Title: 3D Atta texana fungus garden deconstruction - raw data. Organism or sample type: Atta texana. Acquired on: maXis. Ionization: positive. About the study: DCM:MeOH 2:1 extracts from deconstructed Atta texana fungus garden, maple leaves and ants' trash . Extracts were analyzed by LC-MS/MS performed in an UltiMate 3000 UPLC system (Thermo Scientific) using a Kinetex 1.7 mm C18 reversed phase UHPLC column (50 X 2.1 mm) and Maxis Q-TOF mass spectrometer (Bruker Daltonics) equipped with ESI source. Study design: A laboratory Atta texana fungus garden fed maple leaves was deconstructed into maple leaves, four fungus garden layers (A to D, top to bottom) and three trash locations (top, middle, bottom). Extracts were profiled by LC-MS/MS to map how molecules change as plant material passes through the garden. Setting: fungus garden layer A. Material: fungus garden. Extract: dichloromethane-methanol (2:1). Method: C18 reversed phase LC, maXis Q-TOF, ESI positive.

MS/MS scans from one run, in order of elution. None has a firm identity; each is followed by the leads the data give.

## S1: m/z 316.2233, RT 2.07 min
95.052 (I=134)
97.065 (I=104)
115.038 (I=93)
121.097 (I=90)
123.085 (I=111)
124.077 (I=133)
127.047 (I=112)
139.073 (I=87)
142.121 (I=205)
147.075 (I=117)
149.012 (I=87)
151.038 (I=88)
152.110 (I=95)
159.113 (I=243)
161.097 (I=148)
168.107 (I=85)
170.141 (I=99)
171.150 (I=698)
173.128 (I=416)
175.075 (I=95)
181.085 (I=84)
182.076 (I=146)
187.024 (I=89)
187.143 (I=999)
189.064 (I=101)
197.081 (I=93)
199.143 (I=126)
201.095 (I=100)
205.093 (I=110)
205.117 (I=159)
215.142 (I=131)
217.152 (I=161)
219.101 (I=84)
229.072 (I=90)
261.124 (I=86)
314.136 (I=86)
By mass alone: 159.113 C7H15N2O2+, 115.038 C5H7O3+, 97.065 C6H9O+.

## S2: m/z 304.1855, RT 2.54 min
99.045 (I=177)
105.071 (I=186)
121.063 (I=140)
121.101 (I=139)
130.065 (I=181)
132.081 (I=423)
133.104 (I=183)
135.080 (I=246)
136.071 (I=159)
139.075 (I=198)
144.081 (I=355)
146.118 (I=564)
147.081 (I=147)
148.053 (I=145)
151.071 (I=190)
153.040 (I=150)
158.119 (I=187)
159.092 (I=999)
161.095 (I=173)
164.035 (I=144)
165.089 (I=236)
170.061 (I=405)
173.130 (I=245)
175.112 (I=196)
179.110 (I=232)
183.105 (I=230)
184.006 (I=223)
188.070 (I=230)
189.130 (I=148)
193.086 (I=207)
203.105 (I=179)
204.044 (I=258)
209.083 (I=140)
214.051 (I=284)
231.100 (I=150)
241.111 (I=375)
By mass alone: 159.092 C10H11N2+, 146.118 C7H16NO2+, 144.081 C10H10N+, 132.081 C9H10N+, 130.065 C9H8N+. Commonly read as 159.092 (tryptophan immonium), 130.065 (indole methylene), though other structures fit. Formula candidates: C13H26N3O5+ 0.09.

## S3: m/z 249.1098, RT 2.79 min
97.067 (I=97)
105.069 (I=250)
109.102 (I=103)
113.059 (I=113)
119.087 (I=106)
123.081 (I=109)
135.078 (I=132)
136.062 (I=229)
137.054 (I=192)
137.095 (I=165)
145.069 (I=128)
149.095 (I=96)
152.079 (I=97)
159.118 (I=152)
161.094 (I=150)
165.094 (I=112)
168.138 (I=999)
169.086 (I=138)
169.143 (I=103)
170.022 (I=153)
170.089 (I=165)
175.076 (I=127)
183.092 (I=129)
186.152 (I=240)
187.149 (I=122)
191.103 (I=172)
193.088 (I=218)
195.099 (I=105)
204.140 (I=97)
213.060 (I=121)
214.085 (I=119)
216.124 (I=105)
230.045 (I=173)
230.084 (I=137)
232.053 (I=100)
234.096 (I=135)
Ion formula C12H18NaO4+; adduct and structure open. This ion alone may not settle the call. Much of the strong signal is not assigned to this ion.

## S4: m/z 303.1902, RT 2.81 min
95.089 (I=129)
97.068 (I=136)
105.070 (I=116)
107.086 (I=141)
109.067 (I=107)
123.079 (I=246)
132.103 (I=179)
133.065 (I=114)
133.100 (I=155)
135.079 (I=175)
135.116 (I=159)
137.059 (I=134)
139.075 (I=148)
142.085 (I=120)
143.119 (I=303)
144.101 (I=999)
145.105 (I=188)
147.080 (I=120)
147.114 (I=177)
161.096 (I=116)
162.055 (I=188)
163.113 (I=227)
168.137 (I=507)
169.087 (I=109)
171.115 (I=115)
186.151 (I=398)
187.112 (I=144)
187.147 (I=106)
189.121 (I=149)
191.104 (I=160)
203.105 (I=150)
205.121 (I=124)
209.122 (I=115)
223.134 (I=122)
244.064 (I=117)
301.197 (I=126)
By mass alone: 107.086 C8H11+, 105.070 C8H9+.

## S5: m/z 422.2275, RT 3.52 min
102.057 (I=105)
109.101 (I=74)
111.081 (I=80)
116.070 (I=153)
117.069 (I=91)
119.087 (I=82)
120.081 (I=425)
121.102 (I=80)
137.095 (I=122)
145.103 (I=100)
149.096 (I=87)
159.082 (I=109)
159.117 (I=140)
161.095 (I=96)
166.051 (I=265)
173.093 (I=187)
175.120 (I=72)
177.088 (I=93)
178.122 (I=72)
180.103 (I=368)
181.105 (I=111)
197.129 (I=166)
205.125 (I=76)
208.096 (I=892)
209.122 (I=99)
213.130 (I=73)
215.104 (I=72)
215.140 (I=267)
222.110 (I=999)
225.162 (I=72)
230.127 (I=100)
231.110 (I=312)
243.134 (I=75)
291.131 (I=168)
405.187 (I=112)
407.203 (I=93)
By mass alone: 159.117 C12H15+, 120.081 C8H10N+, 117.069 C9H9+, 116.070 C5H10NO2+, 109.101 C8H13+. Commonly read as 120.081 (phenylalanine immonium), though other structures fit.

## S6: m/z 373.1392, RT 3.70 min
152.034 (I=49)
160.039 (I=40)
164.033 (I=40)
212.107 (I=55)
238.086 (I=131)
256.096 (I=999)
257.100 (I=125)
Ion formula probably C19H21N2O6+. (p = 0.78).
Fragment ions: 152.034 C7H6NO3+; 160.039 C9H6NO2+; 212.107 C14H14NO+; 238.086 C15H12NO2+; 256.096 C15H14NO3+

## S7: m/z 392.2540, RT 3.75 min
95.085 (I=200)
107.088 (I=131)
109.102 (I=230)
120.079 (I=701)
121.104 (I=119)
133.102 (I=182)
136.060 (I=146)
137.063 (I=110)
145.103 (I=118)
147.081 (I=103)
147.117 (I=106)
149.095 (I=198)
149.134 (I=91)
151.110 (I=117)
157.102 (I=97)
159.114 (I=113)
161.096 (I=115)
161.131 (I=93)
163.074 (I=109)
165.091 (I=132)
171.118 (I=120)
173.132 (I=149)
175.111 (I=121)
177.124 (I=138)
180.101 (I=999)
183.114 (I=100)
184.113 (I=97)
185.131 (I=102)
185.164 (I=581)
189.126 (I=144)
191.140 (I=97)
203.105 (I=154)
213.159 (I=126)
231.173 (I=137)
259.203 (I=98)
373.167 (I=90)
C21H34N3O4+; most likely C21H33N3O4 as [M+H]+. No structure assigned. (p = 0.73).
Fragment ions: 95.085 C7H11+; 136.060 C4H10NO4+; 147.081 C10H11O+; 147.117 C11H15+; 149.095 C8H11N3+•; 151.110 C8H13N3+•; 161.096 C11H13O+; 165.091 C10H13O2+; 173.132 C13H17+; 175.111 C12H15O+; 177.124 C7H17N2O3+; 180.101 C10H14NO2+; 184.113 C13H14N+; 185.164 C10H21N2O+; 203.105 C11H13N3O+•; 213.159 C11H21N2O2+; 231.173 C16H23O+

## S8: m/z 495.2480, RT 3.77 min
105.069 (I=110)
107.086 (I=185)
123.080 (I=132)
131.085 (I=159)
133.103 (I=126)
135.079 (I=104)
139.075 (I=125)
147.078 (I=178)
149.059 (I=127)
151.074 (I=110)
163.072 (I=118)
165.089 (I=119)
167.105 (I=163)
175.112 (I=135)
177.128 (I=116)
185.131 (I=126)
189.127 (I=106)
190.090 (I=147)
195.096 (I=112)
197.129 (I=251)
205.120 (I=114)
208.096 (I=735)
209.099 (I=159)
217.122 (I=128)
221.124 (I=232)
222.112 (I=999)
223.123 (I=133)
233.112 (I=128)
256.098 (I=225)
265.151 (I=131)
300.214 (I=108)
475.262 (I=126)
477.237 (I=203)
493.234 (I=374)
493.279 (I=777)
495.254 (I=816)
Losses from the precursor: H2O to 477.237. By mass alone: 131.085 C10H11+, 107.086 C8H11+.

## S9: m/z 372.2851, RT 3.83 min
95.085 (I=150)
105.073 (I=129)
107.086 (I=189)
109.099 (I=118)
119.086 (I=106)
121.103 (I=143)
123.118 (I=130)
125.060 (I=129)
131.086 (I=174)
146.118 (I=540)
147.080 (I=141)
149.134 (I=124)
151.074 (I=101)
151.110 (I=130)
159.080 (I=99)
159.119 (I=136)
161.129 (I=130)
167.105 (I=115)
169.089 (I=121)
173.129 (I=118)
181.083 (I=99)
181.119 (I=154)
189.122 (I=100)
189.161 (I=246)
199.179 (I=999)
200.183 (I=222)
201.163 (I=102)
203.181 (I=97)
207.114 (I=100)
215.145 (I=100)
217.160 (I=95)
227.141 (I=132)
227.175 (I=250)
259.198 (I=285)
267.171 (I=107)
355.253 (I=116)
Ion formula probably C19H38N3O4+. (p = 0.78).
Fragment ions: 95.085 C7H11+; 107.086 C8H11+; 119.086 C9H11+; 125.060 C7H9O2+; 131.086 C10H11+; 146.118 C7H16NO2+; 147.080 C10H11O+; 151.110 C8H13N3+•; 159.080 C11H11O+; 167.105 C8H13N3O+•; 169.089 C12H11N+•; 173.129 C8H17N2O2+; 199.179 C11H23N2O+; 201.163 C15H21+; 227.175 C12H23N2O2+

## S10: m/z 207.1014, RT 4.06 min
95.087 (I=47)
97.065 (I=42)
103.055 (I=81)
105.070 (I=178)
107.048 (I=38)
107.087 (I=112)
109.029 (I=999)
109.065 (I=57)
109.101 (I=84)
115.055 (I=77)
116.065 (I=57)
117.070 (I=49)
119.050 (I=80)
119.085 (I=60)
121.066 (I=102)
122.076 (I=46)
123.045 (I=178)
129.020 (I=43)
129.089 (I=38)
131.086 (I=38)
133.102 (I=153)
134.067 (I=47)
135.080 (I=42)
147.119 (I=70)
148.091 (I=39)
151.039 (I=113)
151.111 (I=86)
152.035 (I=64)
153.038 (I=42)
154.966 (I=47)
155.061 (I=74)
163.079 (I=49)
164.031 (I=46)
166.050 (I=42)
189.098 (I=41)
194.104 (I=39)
Ion formula probably C12H15O3+.

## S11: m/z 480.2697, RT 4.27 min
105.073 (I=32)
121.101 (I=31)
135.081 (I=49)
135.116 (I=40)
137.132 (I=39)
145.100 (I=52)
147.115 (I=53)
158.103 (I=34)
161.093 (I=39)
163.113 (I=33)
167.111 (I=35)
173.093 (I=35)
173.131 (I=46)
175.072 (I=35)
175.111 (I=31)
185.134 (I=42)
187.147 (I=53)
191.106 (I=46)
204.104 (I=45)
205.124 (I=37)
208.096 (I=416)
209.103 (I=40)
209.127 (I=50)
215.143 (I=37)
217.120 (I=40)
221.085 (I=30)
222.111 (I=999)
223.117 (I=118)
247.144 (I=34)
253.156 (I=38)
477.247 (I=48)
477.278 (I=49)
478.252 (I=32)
Formula candidates: C20H44NNaO8P+ 0.09.

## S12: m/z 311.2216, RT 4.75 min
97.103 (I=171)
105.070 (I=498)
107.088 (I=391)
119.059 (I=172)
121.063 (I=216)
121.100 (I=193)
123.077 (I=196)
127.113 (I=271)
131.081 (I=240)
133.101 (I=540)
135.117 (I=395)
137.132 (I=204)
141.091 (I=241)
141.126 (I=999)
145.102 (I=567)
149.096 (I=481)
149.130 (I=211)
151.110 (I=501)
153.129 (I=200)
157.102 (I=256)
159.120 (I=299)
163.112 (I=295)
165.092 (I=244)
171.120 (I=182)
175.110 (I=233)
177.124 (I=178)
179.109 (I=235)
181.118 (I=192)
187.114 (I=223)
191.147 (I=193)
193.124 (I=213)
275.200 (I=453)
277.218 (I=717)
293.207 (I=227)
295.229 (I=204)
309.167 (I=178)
C18H31O4+; most likely C18H30O4 as [M+H]+. No structure assigned.

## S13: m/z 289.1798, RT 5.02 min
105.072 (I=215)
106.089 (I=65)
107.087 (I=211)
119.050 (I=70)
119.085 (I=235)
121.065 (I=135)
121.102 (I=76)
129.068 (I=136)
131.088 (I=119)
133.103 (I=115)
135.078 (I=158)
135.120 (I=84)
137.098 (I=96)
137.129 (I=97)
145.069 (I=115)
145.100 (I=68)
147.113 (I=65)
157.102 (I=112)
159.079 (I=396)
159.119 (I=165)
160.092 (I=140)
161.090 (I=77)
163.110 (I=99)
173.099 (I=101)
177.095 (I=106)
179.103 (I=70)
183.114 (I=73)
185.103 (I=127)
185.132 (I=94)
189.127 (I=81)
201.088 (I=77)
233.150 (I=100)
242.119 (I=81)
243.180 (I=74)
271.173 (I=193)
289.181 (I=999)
Ion formula C18H25O3+; adduct and structure open.

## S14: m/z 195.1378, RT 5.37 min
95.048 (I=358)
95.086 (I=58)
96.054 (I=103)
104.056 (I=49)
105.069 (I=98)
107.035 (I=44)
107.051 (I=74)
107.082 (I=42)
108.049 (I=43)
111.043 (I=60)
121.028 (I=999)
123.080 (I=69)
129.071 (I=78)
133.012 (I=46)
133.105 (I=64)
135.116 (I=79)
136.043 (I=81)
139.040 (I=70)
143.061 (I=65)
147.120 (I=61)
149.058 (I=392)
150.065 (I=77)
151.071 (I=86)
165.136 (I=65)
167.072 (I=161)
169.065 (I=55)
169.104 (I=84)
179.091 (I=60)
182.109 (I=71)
C12H19O2+; most likely C12H18O2 as [M+H]+. No structure assigned. Much of the strong signal is not assigned to this ion.

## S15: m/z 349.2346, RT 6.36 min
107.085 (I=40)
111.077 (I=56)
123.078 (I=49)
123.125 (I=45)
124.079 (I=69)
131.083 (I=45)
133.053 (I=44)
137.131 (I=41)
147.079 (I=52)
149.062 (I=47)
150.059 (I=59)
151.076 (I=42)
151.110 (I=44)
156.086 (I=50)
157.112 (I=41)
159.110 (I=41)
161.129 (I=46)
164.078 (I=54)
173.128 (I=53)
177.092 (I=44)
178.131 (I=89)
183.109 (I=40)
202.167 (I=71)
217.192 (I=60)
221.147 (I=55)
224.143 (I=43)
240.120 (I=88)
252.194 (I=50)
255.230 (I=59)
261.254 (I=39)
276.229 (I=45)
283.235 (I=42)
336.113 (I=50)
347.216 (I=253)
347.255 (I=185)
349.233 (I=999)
Losses from the precursor: C5H8O4 to 217.192. By mass alone: 107.085 C8H11+.

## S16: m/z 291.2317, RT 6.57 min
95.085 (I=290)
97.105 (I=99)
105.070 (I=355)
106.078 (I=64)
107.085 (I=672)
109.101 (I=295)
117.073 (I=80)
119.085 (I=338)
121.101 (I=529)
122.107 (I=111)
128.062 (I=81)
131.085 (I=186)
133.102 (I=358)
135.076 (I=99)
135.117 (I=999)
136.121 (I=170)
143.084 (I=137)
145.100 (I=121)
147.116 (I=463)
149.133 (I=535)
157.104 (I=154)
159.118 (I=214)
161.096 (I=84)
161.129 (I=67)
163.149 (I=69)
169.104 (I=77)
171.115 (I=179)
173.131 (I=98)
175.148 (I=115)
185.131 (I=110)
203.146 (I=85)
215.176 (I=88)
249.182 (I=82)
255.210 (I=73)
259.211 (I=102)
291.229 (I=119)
Ion formula probably C19H31O2+. (p = 0.80).
Fragment ions: 95.085 C7H11+; 105.070 C8H9+; 107.085 C8H11+; 109.101 C8H13+; 119.085 C9H11+; 131.085 C10H11+; 135.117 C10H15+; 147.116 C11H15+; 149.133 C11H17+; 159.118 C12H15+; 161.096 C11H13O+; 163.149 C12H19+; 175.148 C13H19+; 255.210 C19H27+ (loss of 2 H2O); 291.229 precursor
